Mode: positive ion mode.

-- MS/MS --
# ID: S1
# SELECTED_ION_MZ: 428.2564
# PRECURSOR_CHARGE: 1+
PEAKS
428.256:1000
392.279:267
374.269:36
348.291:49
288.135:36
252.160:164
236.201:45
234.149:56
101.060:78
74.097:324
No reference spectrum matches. No confident formula. Mass differences fit HPO3 to 348.291. Fragments with one fitting formula: 101.060 C5H9O2+, 74.097 C4H12N+. Retention 319 s.

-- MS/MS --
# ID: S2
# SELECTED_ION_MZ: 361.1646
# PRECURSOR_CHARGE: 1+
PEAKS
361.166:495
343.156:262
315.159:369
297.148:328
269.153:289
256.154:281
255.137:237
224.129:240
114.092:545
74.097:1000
Likely formula C20H24O6 ([M+H]+, ion C20H25O6+). Retention 325 s.

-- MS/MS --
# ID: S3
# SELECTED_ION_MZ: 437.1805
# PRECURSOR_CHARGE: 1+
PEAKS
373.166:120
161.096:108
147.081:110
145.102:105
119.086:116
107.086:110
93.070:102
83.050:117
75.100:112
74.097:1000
Tentative composition C22H29O9+. Retention 328 s.

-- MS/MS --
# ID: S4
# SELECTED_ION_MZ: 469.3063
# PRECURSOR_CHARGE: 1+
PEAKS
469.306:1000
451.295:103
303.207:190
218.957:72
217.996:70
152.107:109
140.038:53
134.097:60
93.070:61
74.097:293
Tentative composition C28H41N2O4+. Retention 330 s.
Peak formulas, by exact mass: 74.097 = C4H12N+; 93.070 = C7H9+; 134.097 = C9H12N+; 152.107 = C9H14NO+; 469.306 = C28H41N2O4+ (precursor)

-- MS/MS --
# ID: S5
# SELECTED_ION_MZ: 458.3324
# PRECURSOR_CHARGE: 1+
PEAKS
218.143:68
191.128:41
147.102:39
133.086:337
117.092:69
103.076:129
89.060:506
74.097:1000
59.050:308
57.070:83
Tentative composition C21H48NO9+. Retention 317 s.
Peak formulas, by exact mass: 57.070 = C4H9+; 59.050 = C3H7O+; 89.060 = C4H9O2+; 103.076 = C5H11O2+; 117.092 = C6H13O2+; 133.086 = C6H13O3+; 191.128 = C9H19O4+

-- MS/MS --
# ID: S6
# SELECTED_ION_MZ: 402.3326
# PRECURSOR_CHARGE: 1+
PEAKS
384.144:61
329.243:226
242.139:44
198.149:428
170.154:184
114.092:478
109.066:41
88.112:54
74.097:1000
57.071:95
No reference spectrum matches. Formula candidates: C21H44N3O4+ (score 0.11, explains 69%). Fragments with one fitting formula: 170.154 C10H20NO+, 114.092 C6H12NO+, 88.112 C5H14N+, 74.097 C4H12N+. Retention 327 s.

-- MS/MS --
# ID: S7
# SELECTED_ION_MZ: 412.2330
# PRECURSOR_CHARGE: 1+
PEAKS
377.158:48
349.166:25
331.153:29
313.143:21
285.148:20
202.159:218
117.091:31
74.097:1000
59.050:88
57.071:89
Tentative composition C21H34NO7+. The call may need more than this one scan. Retention 324 s.
Peak formulas, by exact mass: 57.071 = C4H9+; 59.050 = C3H7O+; 202.159 = C14H20N+

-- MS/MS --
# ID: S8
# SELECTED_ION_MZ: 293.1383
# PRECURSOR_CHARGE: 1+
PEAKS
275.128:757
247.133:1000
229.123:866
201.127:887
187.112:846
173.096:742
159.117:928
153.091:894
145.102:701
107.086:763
Likely formula C16H20O5 ([M+H]+, ion C16H21O5+). Retention 332 s.
Peak formulas, by exact mass: 107.086 = C8H11+ (loss of C8H10O5); 145.102 = C11H13+ (loss of C5H8O5); 153.091 = C9H13O2+ (loss of C7H8O3); 159.117 = C12H15+ (loss of C4H6O5); 173.096 = C12H13O+ (loss of C4H8O4); 187.112 = C13H15O+ (loss of C3H6O4); 229.123 = C15H17O2+ (loss of CH2O2 + H2O); 275.128 = C16H19O4+ (loss of H2O)

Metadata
Source given for the study: environmental samples
Mass spectrometer: Q Exactive HF
Preparation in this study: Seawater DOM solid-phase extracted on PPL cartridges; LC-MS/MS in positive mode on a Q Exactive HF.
Method: LC-MS/MS positive mode, Q Exactive HF
Extract: PPL solid-phase extraction
Setting: ocean cast 12
Material: seawater dissolved organic matter
Data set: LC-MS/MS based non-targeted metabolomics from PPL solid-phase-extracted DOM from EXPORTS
